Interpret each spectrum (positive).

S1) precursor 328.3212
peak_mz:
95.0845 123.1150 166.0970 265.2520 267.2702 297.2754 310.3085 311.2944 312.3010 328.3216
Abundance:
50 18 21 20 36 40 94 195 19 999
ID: Likely formula C20H41NO2 ([M+H]+, ion C20H42NO2+). Class: Organonitrogen compounds. tR 9.6 min.
Candidates for C20H41NO2 [M+H]+, with the chance of each: NAE 18:0, CCCCCCCCCCCCCCCCCC(=O)NCCO, p=0.30; none of these, p=0.70
Assigned peaks: 95.0845 C7H11+; 265.2520 C18H33O+ loss of C2H9NO; 310.3085 C20H40NO+ loss of H2O; 311.2944 C20H39O2+ loss of NH3; 328.3216 precursor

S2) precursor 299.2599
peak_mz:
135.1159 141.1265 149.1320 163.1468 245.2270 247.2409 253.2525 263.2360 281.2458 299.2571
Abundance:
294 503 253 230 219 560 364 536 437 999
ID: Tentative composition C18H35O3+. This scan alone may not settle the call. tR 9.8 min.
Candidates for C18H34O3 [M+H]+, with the chance of each: 2-oxoethyl hexadecanoate, CCCCCCCCCCCCCCCC(=O)OCC=O, p=0.16; acetyl hexadecanoate, CCCCCCCCCCCCCCCC(=O)OC(C)=O, p=0.10; none of these, p=0.74
Assigned peaks: 135.1159 C10H15+ loss of C8H20O3; 141.1265 C9H17O+ loss of C9H18O2; 149.1320 C11H17+ loss of C7H18O3; 245.2270 C18H29+ loss of 3 H2O; 253.2525 C17H33O+ loss of CH2O2; 263.2360 C18H31O+ loss of 2 H2O; 281.2458 C18H33O2+ loss of H2O; 299.2571 precursor

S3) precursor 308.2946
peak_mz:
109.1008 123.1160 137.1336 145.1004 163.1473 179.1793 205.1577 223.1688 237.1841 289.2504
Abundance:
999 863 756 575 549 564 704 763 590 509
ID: Tentative composition C20H38NO+. tR 9.8 min.

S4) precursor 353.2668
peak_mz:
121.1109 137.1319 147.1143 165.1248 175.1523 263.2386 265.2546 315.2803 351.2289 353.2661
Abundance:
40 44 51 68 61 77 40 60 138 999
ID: Ion formula C19H38NaO4+; adduct and structure open. Another ion of the same compound would help confirm this. tR 9.2 min.

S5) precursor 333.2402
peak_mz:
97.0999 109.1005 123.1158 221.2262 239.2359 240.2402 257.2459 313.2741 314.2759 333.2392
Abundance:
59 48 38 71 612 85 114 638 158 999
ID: Ion formula C19H34NaO3+; adduct and structure open. Another ion of the same compound would help confirm this. tR 9.2 min.

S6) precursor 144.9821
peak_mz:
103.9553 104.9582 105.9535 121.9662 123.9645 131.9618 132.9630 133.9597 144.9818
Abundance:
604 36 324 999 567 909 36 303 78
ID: Likely inorganic or metal-containing ion. tR 9.6 min.

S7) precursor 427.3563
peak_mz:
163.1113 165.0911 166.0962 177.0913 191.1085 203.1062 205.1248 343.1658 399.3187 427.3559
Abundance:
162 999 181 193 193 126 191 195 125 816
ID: Likely formula C29H46O2 ([M+H]+, ion C29H47O2+). This scan alone may not settle the call. tR 9.7 min.
Candidates for C29H46O2 [M+H]+, with the chance of each: CC(C)=CCCC(C)=CCCC(C)CCCC1(C)CCc2c(C)c(O)c(C)c(C)c2O1, p=0.35; C=CC(C(C)CCC=C(C)CCCC(C)C)C1(C)CCc2c(C)c(O)c(C)c(C)c2O1, p=0.09; Cc1c(C)c2c(c(C)c1O)CCC(C)(CCCC(C)CC=CC(C)C=CCC(C)C)O2, p=0.08; CC(C)=CCCC(C)CCCC(C)=CCCC1(C)CCc2c(C)c(O)c(C)c(C)c2O1 (in silico), p=0.03; none of these, p=0.45
Assigned peaks: 163.1113 C11H15O+; 165.0911 C10H13O2+; 177.0913 C11H13O2+; 203.1062 C13H15O2+; 427.3559 precursor

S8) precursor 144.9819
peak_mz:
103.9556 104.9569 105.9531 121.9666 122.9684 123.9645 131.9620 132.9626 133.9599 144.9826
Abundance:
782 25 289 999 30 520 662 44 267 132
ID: Likely inorganic or metal-containing ion. tR 10.1 min.

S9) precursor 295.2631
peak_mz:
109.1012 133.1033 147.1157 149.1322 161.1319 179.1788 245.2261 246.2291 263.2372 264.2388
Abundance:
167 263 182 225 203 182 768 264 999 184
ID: Likely formula C19H34O2 ([M+H]+, ion C19H35O2+). Class: Fatty Acyls. tR 8.8 min.
Assigned peaks: 109.1012 C8H13+ loss of C11H22O2; 149.1322 C11H17+ loss of C8H18O2; 161.1319 C12H17+ loss of C7H18O2; 179.1788 C13H23+ loss of C6H12O2; 245.2261 C18H29+ loss of CH6O2; 263.2372 C18H31O+ loss of CH4O

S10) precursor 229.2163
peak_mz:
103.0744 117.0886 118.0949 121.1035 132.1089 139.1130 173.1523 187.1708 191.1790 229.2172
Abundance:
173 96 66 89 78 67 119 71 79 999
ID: Ion formula C14H29O2+; adduct and structure open. This scan alone may not settle the call. tR 8.9 min.

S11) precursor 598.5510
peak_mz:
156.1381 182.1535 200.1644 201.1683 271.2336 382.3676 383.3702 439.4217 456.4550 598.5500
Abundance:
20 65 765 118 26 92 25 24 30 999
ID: Tentative composition C35H72N3O4+. tR 9.4 min.
Assigned peaks: 182.1535 C11H20NO+; 200.1644 C11H22NO2+; 382.3676 C24H48NO2+; 598.5500 precursor

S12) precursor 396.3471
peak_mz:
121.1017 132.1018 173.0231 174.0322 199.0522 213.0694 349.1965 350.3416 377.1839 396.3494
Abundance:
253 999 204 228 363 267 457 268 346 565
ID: Tentative composition C24H46NO3+. tR 10.1 min.

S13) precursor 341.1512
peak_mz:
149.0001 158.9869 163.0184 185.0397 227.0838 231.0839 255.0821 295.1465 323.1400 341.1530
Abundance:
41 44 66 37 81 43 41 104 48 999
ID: Tentative composition C18H26ClO4+. tR 8.9 min.

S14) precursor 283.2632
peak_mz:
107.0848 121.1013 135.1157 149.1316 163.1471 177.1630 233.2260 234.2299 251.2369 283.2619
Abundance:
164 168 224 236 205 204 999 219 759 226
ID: Tentatively the lipid FA 17:1 methyl ester (C18H34O2, [M+H]+). tR 9.0 min.
Assigned peaks: 107.0848 C8H11+ loss of C10H24O2; 121.1013 C9H13+ loss of C9H22O2; 149.1316 C11H17+ loss of C7H18O2; 233.2260 C17H29+ loss of CH6O2; 251.2369 C17H31O+ loss of CH4O; 283.2619 precursor

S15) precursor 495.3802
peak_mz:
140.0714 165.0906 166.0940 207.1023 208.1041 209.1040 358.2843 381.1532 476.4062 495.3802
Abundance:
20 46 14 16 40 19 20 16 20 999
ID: Tentative composition C31H52NaO3+. Another ion of the same compound would help confirm this. tR 9.9 min.

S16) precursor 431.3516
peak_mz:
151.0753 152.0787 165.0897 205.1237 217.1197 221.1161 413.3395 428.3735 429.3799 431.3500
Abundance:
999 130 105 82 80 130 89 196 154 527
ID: Tentative composition C28H47O3+. This scan alone may not settle the call. tR 8.6 min.
Assigned peaks: 151.0753 C9H11O2+; 221.1161 C13H17O3+; 413.3395 C28H45O2+ loss of H2O; 431.3500 precursor

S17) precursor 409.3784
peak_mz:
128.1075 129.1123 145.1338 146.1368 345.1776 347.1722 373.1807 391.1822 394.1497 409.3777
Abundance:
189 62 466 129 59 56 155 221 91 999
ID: Tentative composition C25H49N2O2+. tR 9.0 min.

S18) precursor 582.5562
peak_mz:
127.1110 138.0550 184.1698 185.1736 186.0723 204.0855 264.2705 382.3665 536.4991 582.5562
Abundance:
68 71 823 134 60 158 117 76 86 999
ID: Small ions: 138.0550 C7H8NO2+. tR 9.9 min.

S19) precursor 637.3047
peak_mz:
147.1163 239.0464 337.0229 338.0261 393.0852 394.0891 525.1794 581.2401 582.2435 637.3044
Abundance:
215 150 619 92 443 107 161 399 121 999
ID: Tentative composition C33H51O8P2+. tR 9.8 min.
Candidates for C33H50O8P2 [M+H]+, with the chance of each: CC(C)(C)c1ccc(OP2(=O)OCC3(CO2)COP(=O)(Oc2ccc(C(C)(C)C)cc2C(C)(C)C)OC3)c(C(C)(C)C)c1, p=0.47; none of these, p=0.53
Assigned peaks: 147.1163 C11H15+; 239.0464 C11H12O4P+; 337.0229 C11H15O8P2+; 393.0852 C15H23O8P2+; 525.1794 C25H35O8P2+ loss of C8H16; 581.2401 C29H43O8P2+ loss of C4H8; 637.3044 precursor

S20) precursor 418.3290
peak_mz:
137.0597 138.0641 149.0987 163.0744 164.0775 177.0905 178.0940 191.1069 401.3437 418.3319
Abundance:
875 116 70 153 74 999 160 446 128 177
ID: Tentative composition C26H44NO3+. This scan alone may not settle the call. tR 10.1 min.
Assigned peaks: 137.0597 C8H9O2+; 163.0744 C10H11O2+; 177.0905 C11H13O2+; 191.1069 C12H15O2+; 418.3319 precursor

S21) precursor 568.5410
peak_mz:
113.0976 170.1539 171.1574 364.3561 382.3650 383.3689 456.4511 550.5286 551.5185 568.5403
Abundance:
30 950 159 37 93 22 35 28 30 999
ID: Candidate ion formulas, none certain: C34H70N3O3+, score 0.78. The first would be C34H69N3O3 as [M+H]+. tR 9.5 min.

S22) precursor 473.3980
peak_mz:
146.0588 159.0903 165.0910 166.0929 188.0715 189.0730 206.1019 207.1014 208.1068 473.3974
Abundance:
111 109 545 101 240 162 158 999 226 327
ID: [M+H]+ of C31H52O3; a weak lead is alpha-TOCHOPHERYL ACETATE, CC(=O)Oc1c(C)c(C)c2c(c1C)CCC(C)(CCCC(C)CCCC(C)CCCC(C)C)O2 or something close to it. Class: Prenol lipids. tR 9.8 min.
Candidates for C31H52O3 [M+H]+, with the chance of each: alpha-TOCHOPHERYL ACETATE, CC(=O)Oc1c(C)c(C)c2c(c1C)CCC(C)(CCCC(C)CCCC(C)CCCC(C)C)O2, p=0.58; CC(=O)Oc1c(C)c(C)c2c(c1C)CCC(C)(CCCCC(C)CCCC(C)CCC(C)C)O2, p=0.18; CCC(CCCC(C)CCCC(C)C)CCC1(C)CCc2c(C)c(OC(C)=O)c(C)c(C)c2O1, p=0.05; CCC(C)CCCC(C)CCCC(C)CCC1(C)CCc2c(C)c(OC(C)=O)c(C)c(C)c2O1, p=0.03; none of these, p=0.16
Assigned peaks: 165.0910 C10H13O2+; 207.1014 C12H15O3+; 473.3974 precursor

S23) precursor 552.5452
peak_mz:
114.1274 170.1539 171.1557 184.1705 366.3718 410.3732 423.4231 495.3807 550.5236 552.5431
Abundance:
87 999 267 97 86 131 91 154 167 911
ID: Likely formula C34H69N3O2 ([M+H]+, ion C34H70N3O2+). Class: Fatty Acyls. tR 10.1 min.
Candidates for C34H69N3O2 [M+H]+, with the chance of each: CCCCCCCCCCCCCCCCCCCC(=O)NCCCCNCCCNC(=O)CCCCCC (in silico), p=0.12; none of these, p=0.88
Assigned peaks: 114.1274 C7H16N+; 170.1539 C10H20NO+; 184.1705 C11H22NO+; 366.3718 C24H48NO+ loss of C10H22N2O; 410.3732 C24H48N3O2+ loss of C10H22; 552.5431 precursor

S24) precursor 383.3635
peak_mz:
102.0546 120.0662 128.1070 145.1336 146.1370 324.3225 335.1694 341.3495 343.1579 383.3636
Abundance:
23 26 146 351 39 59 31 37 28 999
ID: Small ions: 145.1336 C7H17N2O+, 128.1070 C7H14NO+, 120.0662 C4H10NO3+, 102.0546 C4H8NO2+. Candidate ion formulas, none certain: C23H47N2O2+, score 0.24. tR 8.8 min.

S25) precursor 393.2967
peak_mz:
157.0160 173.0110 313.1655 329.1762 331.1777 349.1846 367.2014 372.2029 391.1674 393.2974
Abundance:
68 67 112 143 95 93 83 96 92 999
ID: Ion formula C22H42NaO4+; adduct and structure open. Another ion of the same compound would help confirm this. tR 10.0 min.

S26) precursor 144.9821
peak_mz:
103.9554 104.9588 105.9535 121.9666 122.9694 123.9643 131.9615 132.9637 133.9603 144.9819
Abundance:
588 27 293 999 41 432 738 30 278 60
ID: Likely inorganic or metal-containing ion. tR 9.0 min.

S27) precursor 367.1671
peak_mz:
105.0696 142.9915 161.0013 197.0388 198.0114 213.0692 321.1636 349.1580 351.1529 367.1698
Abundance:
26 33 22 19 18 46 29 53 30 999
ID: Small ions: 105.0696 C8H9+. tR 9.4 min.

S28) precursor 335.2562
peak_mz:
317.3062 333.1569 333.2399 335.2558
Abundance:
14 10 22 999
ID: Ion formula C19H36NaO3+; adduct and structure open. Another ion of the same compound would help confirm this. tR 9.8 min.

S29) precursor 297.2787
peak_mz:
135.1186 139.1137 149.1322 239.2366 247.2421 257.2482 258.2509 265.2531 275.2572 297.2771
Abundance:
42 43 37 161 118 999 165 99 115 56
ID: Tentatively the lipid FA 18:1 methyl ester (C19H36O2, [M+H]+). tR 10.0 min.
Assigned peaks: 239.2366 C16H31O+ loss of C3H6O; 247.2421 C18H31+ loss of CH6O2; 257.2482 C16H33O2+ loss of C3H4; 265.2531 C18H33O+ loss of CH4O; 297.2771 precursor

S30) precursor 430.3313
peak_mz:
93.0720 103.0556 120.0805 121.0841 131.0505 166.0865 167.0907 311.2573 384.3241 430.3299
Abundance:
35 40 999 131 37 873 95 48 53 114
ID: Tentatively the lipid FA 18:1 amide of phenylalanine (C27H43NO3, [M+H]+). tR 10.0 min.
Assigned peaks: 120.0805 C8H10N+; 166.0865 C9H12NO2+; 311.2573 C19H35O3+ loss of C8H9N; 384.3241 C26H42NO+ loss of CH2O2; 430.3299 precursor

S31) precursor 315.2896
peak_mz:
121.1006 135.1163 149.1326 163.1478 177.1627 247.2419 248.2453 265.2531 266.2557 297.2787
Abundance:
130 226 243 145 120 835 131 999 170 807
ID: [M+H]+ of C19H38O3; a weak lead is methyl 11-hydroxyoctadecanoate, CCCCCCCC(O)CCCCCCCCCC(=O)OC or something close to it. Class: Fatty Acyls. tR 9.5 min.
Candidates for C19H38O3 [M+H]+, with the chance of each: methyl 10-hydroxyoctadecanoate, CCCCCCCCC(O)CCCCCCCCC(=O)OC, p=0.15; methyl 11-hydroxyoctadecanoate, CCCCCCCC(O)CCCCCCCCCC(=O)OC, p=0.11; Methyl 12-hydroxyoctadecanoate, CCCCCCC(O)CCCCCCCCCCC(=O)OC, p=0.09; methyl 13-hydroxyoctadecanoate, CCCCCC(O)CCCCCCCCCCCC(=O)OC, p=0.09; methyl (9R)-9-hydroxyoctadecanoate, CCCCCCCCCC(O)CCCCCCCC(=O)OC, p=0.09; none of these, p=0.47
Assigned peaks: 121.1006 C9H13+ loss of C10H26O3; 135.1163 C10H15+ loss of C9H24O3; 149.1326 C11H17+ loss of C8H22O3; 163.1478 C12H19+ loss of C7H20O3; 247.2419 C18H31+ loss of CH8O3; 265.2531 C18H33O+ loss of CH6O2; 297.2787 C19H37O2+ loss of H2O

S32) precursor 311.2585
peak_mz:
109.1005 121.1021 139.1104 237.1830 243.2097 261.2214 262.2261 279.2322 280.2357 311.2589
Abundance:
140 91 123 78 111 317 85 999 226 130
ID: Ion formula C19H35O3+; adduct and structure open. This scan alone may not settle the call. tR 9.2 min.
Assigned peaks: 109.1005 C8H13+; 243.2097 C18H27+ loss of CH8O3; 261.2214 C18H29O+ loss of CH6O2; 279.2322 C18H31O2+ loss of CH4O; 311.2589 precursor

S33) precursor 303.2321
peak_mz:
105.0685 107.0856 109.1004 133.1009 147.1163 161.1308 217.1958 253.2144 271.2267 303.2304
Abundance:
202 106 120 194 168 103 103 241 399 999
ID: Ion formula C20H31O2+; adduct and structure open. tR 8.8 min.

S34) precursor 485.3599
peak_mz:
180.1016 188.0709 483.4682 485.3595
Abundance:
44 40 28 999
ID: Ion formula C29H50NaO4+; adduct and structure open. Another ion of the same compound would help confirm this. tR 9.7 min.

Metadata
Source: Homo sapiens
Acquired on: maXis
Study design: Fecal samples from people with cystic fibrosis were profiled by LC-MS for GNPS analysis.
Material: feces
Clinical group: cystic fibrosis
Title: CF Fecal study
Repository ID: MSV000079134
